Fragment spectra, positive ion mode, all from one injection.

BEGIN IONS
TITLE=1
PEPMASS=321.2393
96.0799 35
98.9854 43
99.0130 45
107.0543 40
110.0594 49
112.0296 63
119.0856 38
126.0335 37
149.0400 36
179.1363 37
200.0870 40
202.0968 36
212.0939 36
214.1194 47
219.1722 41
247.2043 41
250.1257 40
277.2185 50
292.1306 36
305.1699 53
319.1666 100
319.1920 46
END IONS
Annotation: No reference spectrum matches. Formula: undetermined. Small ions: 119.0856 C9H11+, 96.0799 C6H10N+. tR 11.5 min.

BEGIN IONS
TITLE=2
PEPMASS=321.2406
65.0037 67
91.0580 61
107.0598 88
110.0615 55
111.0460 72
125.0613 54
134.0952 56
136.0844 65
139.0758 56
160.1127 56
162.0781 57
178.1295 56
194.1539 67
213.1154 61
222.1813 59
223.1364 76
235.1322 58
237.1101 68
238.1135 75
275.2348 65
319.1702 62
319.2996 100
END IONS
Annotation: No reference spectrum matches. Formula: undetermined. Mass differences fit CH2O2 to 275.2348. Small ions: 107.0598 C6H7N2+. tR 11.2 min.

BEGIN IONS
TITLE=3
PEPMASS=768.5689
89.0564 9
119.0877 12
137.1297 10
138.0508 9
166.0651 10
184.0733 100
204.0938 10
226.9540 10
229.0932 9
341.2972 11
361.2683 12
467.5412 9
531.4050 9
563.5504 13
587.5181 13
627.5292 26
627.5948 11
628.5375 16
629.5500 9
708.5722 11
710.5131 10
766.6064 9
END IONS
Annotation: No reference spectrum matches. Formula: undetermined. tR 13.2 min.

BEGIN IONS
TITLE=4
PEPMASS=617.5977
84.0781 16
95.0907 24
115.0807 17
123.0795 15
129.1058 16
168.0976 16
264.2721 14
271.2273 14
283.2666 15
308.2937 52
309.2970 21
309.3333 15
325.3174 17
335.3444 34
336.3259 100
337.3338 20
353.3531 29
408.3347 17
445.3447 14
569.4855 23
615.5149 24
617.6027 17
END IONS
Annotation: Ion formula probably C40H77N2O2+. Some main peaks are unassigned, so the spectrum may be mixed. tR 12.1 min.

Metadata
Study organism: Pseudomonas aeruginosa group
Acquired on: maXis
Sample: setting: pH 7.5; material: sputum culture in artificial CF medium; health: cystic fibrosis
Project: WinCF pH Experiments
